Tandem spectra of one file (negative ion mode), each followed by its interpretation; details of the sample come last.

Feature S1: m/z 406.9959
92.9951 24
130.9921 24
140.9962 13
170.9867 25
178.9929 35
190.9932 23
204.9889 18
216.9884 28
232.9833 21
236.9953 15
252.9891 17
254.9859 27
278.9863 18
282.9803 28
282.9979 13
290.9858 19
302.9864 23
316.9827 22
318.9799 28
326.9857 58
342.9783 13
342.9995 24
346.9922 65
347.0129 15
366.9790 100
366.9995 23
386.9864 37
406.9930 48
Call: Losses from the precursor: HF to 386.9864, CH2O2 + H2O to 342.9783. No confident formula. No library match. It comes off at 10.6 min. Collision energy 35.

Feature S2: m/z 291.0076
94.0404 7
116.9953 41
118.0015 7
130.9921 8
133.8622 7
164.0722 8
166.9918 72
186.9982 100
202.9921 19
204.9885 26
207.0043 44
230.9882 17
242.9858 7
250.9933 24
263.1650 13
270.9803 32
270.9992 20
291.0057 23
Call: Losses from the precursor: HF to 270.9992. No confident formula. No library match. It comes off at 10.7 min. Collision energy 35.

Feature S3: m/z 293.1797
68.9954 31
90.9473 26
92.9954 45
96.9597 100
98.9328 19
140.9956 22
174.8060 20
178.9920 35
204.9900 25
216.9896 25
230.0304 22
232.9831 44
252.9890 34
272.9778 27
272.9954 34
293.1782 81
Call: Likely formula C14H30O4S ([M-H]-, ion C14H29O4S-). Some main peaks are unassigned, so the spectrum may be mixed. It comes off at 10.8 min. Collision energy 35.

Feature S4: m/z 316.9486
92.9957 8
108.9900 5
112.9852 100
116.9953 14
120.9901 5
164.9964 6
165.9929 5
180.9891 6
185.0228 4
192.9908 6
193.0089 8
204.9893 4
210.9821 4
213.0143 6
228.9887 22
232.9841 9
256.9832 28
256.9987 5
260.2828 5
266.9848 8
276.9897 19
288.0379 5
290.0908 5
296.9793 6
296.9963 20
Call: Likely salt cluster ion: C5HO6F6Na2-. (p = 0.86). It comes off at 11.2 min. Collision energy 35.

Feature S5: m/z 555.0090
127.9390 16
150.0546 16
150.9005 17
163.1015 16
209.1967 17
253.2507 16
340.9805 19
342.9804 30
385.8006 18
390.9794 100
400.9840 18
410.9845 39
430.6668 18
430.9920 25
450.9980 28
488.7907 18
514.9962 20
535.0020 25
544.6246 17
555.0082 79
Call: Reads as inorganic or metal-containing ion. (p = 0.65). It comes off at 11.3 min. Collision energy 35.

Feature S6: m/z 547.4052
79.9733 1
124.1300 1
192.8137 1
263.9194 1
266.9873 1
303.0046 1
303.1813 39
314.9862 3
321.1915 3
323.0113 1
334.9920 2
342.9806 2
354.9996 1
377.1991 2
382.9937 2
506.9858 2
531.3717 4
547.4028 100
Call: Tentative formulas, best first: C30H59O6S- (35% of fragment height). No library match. The spectrum may be mixed. It comes off at 11.4 min. Collision energy 35.

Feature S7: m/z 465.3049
96.9596 56 HO4S-
300.9897 1
465.3030 100 C27H45O4S- (precursor)
Call: Tentatively cholesterol sulfate, CC(C)CCCC(C)C1CCC2C3CC=C4CC(OS(=O)(=O)O)CCC4(C)C3CCC12C (C27H46O4S, [M-H]-). Class: Steroids and steroid derivatives. (p = 0.55). It comes off at 11.9 min. Collision energy 35.
Structure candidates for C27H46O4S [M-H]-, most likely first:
cholesterol sulfate, CC(C)CCCC(C)C1CCC2C3CC=C4CC(OS(=O)(=O)O)CCC4(C)C3CCC12C 55%
5a-cholest-7-en-3b-ol sulfate, CC(C)CCCC(C)C1CCC2C3=CCC4CC(OS(=O)(=O)O)CCC4(C)C3CCC21C 5%
other 40%

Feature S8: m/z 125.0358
51.9890 24
65.9983 27 C3NO- loss of C2H5NO
67.0300 44 C3H3N2- loss of C2H2O2
78.9186 55
98.0244 30 C4H4NO2- loss of HCN
125.0354 100 C5H5N2O2- (precursor)
Call: Likely formula C5H6N2O2 ([M-H]-, ion C5H5N2O2-). (p = 0.86). It comes off at 12.6 min. Collision energy 35.
Structure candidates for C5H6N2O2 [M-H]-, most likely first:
1-Imidazoleacetic acid, O=C(O)Cn1ccnc1 36%
4-hydroxy-1-methylpyrazole-5-carbaldehyde, Cn1ncc(O)c1C=O 6%
other 58%

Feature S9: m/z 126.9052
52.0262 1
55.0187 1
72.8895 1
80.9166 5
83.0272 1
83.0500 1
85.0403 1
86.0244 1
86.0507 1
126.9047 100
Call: No confident formula. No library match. It comes off at 12.7 min. Collision energy 35.

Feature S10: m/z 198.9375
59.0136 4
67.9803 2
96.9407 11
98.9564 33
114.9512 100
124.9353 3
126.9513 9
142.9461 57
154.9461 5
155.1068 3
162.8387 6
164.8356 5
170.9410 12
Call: Reads as inorganic or metal-containing ion. (p = 0.80). It comes off at 12.7 min. Collision energy 35.

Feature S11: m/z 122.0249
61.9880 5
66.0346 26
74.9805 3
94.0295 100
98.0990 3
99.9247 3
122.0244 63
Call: Losses from the precursor: CO to 94.0295. Tentative formulas, best first: C6H4NO2- (67% of fragment height). If right, neutral C6H5NO2, [M-H]-. If C6H4NO2-: assigned ions: 94.0295 C5H4NO-, 66.0346 C4H4N-. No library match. It comes off at 13.3 min. Collision energy 35.

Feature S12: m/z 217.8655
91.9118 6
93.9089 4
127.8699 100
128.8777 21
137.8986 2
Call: Reads as inorganic or metal-containing ion. (p = 0.80). It comes off at 13.6 min. Collision energy 35.

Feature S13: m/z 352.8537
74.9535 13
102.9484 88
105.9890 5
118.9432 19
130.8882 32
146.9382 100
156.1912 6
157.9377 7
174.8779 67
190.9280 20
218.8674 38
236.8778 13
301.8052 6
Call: Reads as inorganic or metal-containing ion. (p = 0.80). It comes off at 13.6 min. Collision energy 35.

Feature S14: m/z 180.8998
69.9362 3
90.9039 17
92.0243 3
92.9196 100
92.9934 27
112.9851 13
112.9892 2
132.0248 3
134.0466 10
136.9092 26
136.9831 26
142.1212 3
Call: Reads as inorganic or metal-containing ion. (p = 0.80). It comes off at 14.8 min. Collision energy 35.

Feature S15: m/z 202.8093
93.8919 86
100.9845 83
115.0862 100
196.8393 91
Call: Reads as inorganic or metal-containing ion. (p = 0.65) The spectrum may be mixed. It comes off at 14.9 min. Collision energy 35.

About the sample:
Organism: Homo sapiens
Mass spectrometer: Thermo Orbitrap Fusion Lumos Tribrid
Study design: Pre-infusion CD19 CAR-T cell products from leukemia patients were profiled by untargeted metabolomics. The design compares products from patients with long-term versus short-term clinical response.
Clinical group: leukemia
Method: reversed-phase negative mode
Material: pre-infusion CD19 CAR-T cells
Run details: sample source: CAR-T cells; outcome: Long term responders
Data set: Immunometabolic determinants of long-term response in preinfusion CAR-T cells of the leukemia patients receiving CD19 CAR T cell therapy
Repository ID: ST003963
